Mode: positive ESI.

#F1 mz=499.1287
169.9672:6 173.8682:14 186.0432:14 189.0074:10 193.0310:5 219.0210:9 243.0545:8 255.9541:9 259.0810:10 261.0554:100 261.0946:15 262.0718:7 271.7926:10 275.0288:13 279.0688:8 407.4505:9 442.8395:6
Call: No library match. Ranked ion formulas (unconfirmed): C22H29O9P2+ (79% of fragment height). tR 22 s.

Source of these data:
Organism: Citrus medica
MS platform: maXis 4G
Strain: Citron
Material: leaf
Extract: ethanol
Data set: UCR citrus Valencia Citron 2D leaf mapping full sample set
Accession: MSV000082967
